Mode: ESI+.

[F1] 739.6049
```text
381.2974 = 100 <C21H42NaO4+>
382.3009 = 28
597.4893 = 11
184.0747 = 5
598.4976 = 4
306.2813 = 4
337.2709 = 3
```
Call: Ion formula probably C42H84NaO8+. This scan alone may not settle the call. Estimated probability 0.86. Elutes at 549 s.

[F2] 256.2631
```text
256.2630 = 100 <C16H34NO+ precursor>
238.2540 = 20 <C16H32N+>
84.0817 = 15 <C5H10N+>
70.0664 = 12
98.0986 = 5
83.0858 = 4 <C6H11+>
97.1007 = 4 <C7H13+>
81.0706 = 4 <C6H9+>
109.1003 = 4 <C8H13+>
239.2496 = 3
69.0717 = 2
154.1601 = 2 <C10H20N+>
```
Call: Ion C16H34NO+, likely [M+H]+ of C16H33NO; structure open. This scan alone may not settle the call. Estimated probability 0.78. Elutes at 555 s.

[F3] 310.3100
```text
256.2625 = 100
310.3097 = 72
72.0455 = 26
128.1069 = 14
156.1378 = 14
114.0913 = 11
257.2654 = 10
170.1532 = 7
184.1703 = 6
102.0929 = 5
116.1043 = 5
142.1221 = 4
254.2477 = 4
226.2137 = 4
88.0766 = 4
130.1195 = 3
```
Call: Ion formula probably C20H40NO+. Elutes at 558 s.

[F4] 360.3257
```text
105.0702 = 100 <C8H9+>
360.3256 = 32 <C24H42NO+ precursor>
122.0968 = 23 <C8H12N+>
106.0738 = 9
256.2643 = 8 <C16H34NO+>
```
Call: Likely C16 0 N-Acyl 2-phenylethylamine, CCCCCCCCCCCCCCCC(=O)NCCc1ccccc1 or a close isomer (C24H41NO, [M+H]+). Estimated probability 0.80. Elutes at 565 s.
Candidates for C24H41NO [M+H]+, with the chance of each: 0.80 C16 0 N-Acyl 2-phenylethylamine, CCCCCCCCCCCCCCCC(=O)NCCc1ccccc1; 0.20 other

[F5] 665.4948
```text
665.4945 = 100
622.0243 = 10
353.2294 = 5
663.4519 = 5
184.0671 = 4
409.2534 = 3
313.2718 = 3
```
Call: Ion formula probably C37H70NaO8+. This scan alone may not settle the call. Elutes at 567 s.

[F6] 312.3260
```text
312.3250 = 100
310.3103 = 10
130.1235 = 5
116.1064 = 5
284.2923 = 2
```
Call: Ion C20H42NO+, likely [M+H]+ of C20H41NO; structure open. Elutes at 568 s.

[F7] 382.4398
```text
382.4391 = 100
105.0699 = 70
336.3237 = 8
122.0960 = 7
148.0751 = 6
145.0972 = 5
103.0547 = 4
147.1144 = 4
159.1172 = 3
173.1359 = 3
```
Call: Ion formula probably C26H56N+. This scan alone may not settle the call. Elutes at 570 s.

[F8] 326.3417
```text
326.3412 = 100 <C21H44NO+ precursor>
256.2631 = 53 <C16H34NO+>
257.2663 = 8
88.0769 = 3
102.0919 = 2
158.1535 = 2
```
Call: Tentatively amylamine-C16:0, CCCCCCCCCCCCCCCC(=O)NCCCCC or a related isomer (C21H43NO, [M+H]+). This scan alone may not settle the call. Estimated probability 0.69. Elutes at 571 s.
Candidates for C21H43NO [M+H]+, with the chance of each: 0.06 amylamine-C16:0, CCCCCCCCCCCCCCCC(=O)NCCCCC; 0.04 CCCCCCCCCCCCCCCC(=O)NCC(C)CC (in silico); 0.03 N-(3-methylbutyl)hexadecanamide, CCCCCCCCCCCCCCCC(=O)NCCC(C)C; 0.87 other

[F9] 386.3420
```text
105.0702 = 100 <C8H9+>
386.3418 = 44 <C26H44NO+ precursor>
122.0958 = 19 <C8H12N+>
148.0733 = 9
106.0737 = 8
383.4462 = 6
103.0551 = 3
218.1535 = 3
```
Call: Ion C26H44NO+, likely [M+H]+ of C26H43NO; structure open. This scan alone may not settle the call. Estimated probability 0.91. Elutes at 571 s.

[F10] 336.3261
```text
336.3257 = 100 <C22H42NO+ precursor>
98.0606 = 21 <C5H8NO+>
140.1065 = 6 <C8H14NO+>
154.1228 = 5 <C9H16NO+>
182.1514 = 3
168.1394 = 3 <C10H18NO+>
72.0829 = 2
126.0900 = 2
238.2159 = 2 <C15H28NO+>
210.1819 = 2
196.1706 = 1 <C12H22NO+>
266.2492 = 1 <C17H32NO+>
280.2654 = 1
70.0669 = 1
252.2345 = 1
83.0887 = 1
95.0856 = 1 <C7H11+>
155.1243 = 1
```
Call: Tentatively the lipid FA 18:1 amide of pyrrolidine (C22H41NO, [M+H]+). Estimated probability 0.55. Elutes at 572 s.

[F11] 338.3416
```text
135.1162 = 100 <C10H15+>
338.3435 = 93 <C22H44NO+ precursor>
97.1013 = 88 <C7H13+>
114.0908 = 69 <C6H12NO+>
121.1010 = 66 <C9H13+>
149.1331 = 62 <C11H17+>
83.0869 = 60
95.0856 = 51 <C7H11+>
128.1060 = 50
111.0807 = 50 <C7H11O+>
109.1016 = 49 <C8H13+>
125.0963 = 48 <C8H13O+>
107.0855 = 44 <C8H11+>
97.0654 = 41 <C6H9O+>
163.1465 = 39
93.0698 = 35 <C7H9+>
321.3136 = 34
303.3044 = 33 <C22H39+>
```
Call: Tentatively the lipid FA 22:1 amide (C22H43NO, [M+H]+). Estimated probability 0.50. Elutes at 584 s.

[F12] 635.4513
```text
177.0547 = 100 <C10H9O3+>
145.0287 = 15 <C9H5O2+>
178.0576 = 13
```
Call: Tentatively COc1cc(C=CC(=O)OCCCCCCCCCCCCCCCCCCCCCCCC(=O)OCC(O)CO)ccc1O or a related isomer (C37H62O8, [M+H]+). Estimated probability 0.52. Elutes at 593 s.
Candidates for C37H62O8 [M+H]+, with the chance of each: 0.24 COc1cc(C=CC(=O)OCCCCCCCCCCCCCCCCCCCCCCCC(=O)OCC(O)CO)ccc1O; 0.03 COc1cc(C=CC(=O)OCC(O)COC(=O)CCCCCCCCCCCCCCCCCCCCCCCO)ccc1O (in silico); 0.73 other

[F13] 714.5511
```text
262.2525 = 100 <C18H32N+>
516.4780 = 21 <C34H62NO2+>
263.2558 = 18
534.4874 = 16 <C34H64NO3+>
280.2630 = 13 <C18H34NO+>
250.2530 = 12 <C17H32N+>
517.4817 = 8
535.4886 = 6
696.5411 = 6 <C40H74NO8+>
504.4768 = 5 <C33H62NO2+>
518.4924 = 5 <C34H64NO2+>
272.2590 = 4 <C16H34NO2+>
233.2265 = 4
245.2251 = 4
```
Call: Tentatively the lipid HexCer 34:2;O3 (C40H75NO9, [M+H]+). Estimated probability 0.53. Elutes at 596 s.

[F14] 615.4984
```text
615.4973 = 100 <C39H67O5+ precursor>
335.2581 = 45 <C21H35O3+>
337.2729 = 39 <C21H37O3+>
597.4872 = 28 <C39H65O4+>
261.2234 = 18
336.2618 = 15
131.0850 = 14 <C10H11+>
109.1034 = 12
119.0867 = 12
263.2371 = 11 <C18H31O+>
135.1161 = 10 <C10H15+>
149.1321 = 9 <C11H17+>
259.2041 = 9
338.2736 = 9
177.1655 = 9
145.0982 = 8
123.1159 = 8
203.1792 = 8 <C15H23+>
```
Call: Ion C39H67O5+, likely [M+H]+ of C39H66O5; structure open. Likely class: Glycerolipids. This scan alone may not settle the call. Estimated probability 0.91. Elutes at 596 s.

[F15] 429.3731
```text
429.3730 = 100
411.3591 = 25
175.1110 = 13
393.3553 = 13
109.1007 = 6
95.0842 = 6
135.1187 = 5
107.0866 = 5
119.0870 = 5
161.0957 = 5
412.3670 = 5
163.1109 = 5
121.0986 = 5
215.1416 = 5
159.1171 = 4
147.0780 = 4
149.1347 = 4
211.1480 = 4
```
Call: Ion formula C29H49O2+; adduct and structure open. Elutes at 597 s.

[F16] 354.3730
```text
354.3735 = 100 <C23H48NO+ precursor>
284.2945 = 38 <C18H38NO+>
285.2982 = 5
102.0918 = 1
158.1570 = 1
```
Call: Ion C23H48NO+, likely [M+H]+ of C23H47NO; structure open. Estimated probability 1.00. Elutes at 604 s.
Candidates for C23H47NO [M+H]+, with the chance of each: 0.30 amylamine-C18:0, CCCCCCCCCCCCCCCCCC(=O)NCCCCC; 0.14 N-(3-methylbutyl)octadecanamide, CCCCCCCCCCCCCCCCCC(=O)NCCC(C)C; 0.05 CCCCCNC(=O)CCCCCCCCCCCCCCC(C)C (in silico); 0.04 CCCCCCCCCCCCCCCCCC(=O)NCC(C)CC (in silico); 0.47 other

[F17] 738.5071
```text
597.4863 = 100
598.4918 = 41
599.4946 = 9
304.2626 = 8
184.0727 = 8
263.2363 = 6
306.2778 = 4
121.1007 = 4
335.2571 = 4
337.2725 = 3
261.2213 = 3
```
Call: Ion formula C41H73NO8P+; adduct and structure open. Elutes at 609 s.

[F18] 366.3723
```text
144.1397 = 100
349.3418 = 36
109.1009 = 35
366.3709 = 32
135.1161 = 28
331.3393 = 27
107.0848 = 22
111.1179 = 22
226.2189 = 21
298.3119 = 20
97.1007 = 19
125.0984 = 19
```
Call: Ion formula probably C24H48NO+. Elutes at 620 s.

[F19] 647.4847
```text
647.4871 = 100 <C37H68NaO7+ precursor>
177.0546 = 42 <C10H9O3+>
645.4658 = 14
335.2152 = 9
313.2907 = 5
644.4598 = 5
```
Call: Ion formula probably C37H68NaO7+. This scan alone may not settle the call. Estimated probability 0.73. Elutes at 621 s.

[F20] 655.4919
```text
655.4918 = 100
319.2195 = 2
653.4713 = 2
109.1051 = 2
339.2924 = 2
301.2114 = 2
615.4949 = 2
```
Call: Ion formula probably C39H68NaO6+. This scan alone may not settle the call. Elutes at 624 s.

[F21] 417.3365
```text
153.0548 = 100 <C8H9O3+>
151.0768 = 32
193.0873 = 16
137.0603 = 12 <C8H9O2+>
177.0932 = 10
175.0725 = 7
179.0715 = 7
189.0927 = 6
191.0996 = 5
154.0505 = 5
205.1178 = 5
167.0739 = 4
```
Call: Ion C27H45O3+, likely [M+H]+ of C27H44O3; structure open. This scan alone may not settle the call. Estimated probability 0.88. Elutes at 626 s.
Candidates for C27H44O3 [M+H]+, with the chance of each: 0.32 Octadecyl cis-p-coumarate, CCCCCCCCCCCCCCCCCCOC(=O)C=Cc1ccc(O)cc1; 0.05 3-(4-octadecoxyphenyl)prop-2-enoic acid, CCCCCCCCCCCCCCCCCCOc1ccc(C=CC(=O)O)cc1; 0.63 other

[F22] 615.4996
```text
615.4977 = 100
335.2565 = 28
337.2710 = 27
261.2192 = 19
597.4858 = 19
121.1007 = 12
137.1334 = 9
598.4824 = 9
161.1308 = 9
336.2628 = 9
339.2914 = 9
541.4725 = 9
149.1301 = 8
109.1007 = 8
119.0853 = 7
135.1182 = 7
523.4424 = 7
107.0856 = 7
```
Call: Ion formula C39H67O5+; adduct and structure open. This scan alone may not settle the call. Elutes at 629 s.

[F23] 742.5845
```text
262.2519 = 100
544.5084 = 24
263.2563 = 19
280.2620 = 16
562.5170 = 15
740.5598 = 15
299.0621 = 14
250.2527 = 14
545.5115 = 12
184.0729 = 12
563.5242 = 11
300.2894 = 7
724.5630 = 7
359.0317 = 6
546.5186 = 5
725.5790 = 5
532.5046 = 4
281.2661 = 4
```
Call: Ion formula C42H80NO9+; adduct and structure open. This scan alone may not settle the call. Elutes at 629 s.

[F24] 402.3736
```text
402.3734 = 100 <C27H48NO+ precursor>
150.0907 = 85 <C9H12NO+>
132.0806 = 15 <C9H10N+>
151.0954 = 12
133.0863 = 9
119.0846 = 4
```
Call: Ion C27H48NO+, likely [M+H]+ of C27H47NO; structure open. Estimated probability 0.78. Elutes at 630 s.
Candidates for C27H47NO [M+H]+, with the chance of each: 0.18 N-octadecyl-3-phenylpropanamide, CCCCCCCCCCCCCCCCCCNC(=O)CCc1ccccc1; 0.11 CCCCCCCCCCCCCCCCCCNC(=O)c1ccc(CC)cc1 (in silico); 0.71 other

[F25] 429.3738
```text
165.0909 = 100 <C10H13O2+>
149.0951 = 19
191.1051 = 19
205.1207 = 18
163.1119 = 17 <C11H15O+>
429.3712 = 16 <C29H49O2+ precursor>
177.0898 = 16
166.0953 = 14
219.1373 = 10 <C14H19O2+>
137.0940 = 7
175.1116 = 6 <C12H15O+>
201.1276 = 6 <C14H17O+>
233.1548 = 5 <C15H21O2+>
401.3364 = 4
192.1103 = 4
247.1669 = 4
289.2162 = 4
206.1264 = 4
```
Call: Ion formula probably C29H49O2+. Estimated probability 0.58. Elutes at 632 s.
Candidates, with the chance of each: 0.30 Cc1c(C)c2c(c(C)c1O)C=CC(C)(CCCC(C)CCCC(C)CCCC(C)C)O2 as [M+H]+; 0.07 Tocopherylquinone, CC1=C(C)C(=O)C(CCC(C)(O)CCCC(C)CCCC(C)CCCC(C)C)=C(C)C1=O as [M+H-H2O]+; 0.63 other

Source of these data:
Source given for the study: food metagenome
Acquired on: maXis
Extract: ethanol-water
Method: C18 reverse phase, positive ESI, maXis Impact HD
Material: food
Title: GFOP - Food - Plate1-26;28
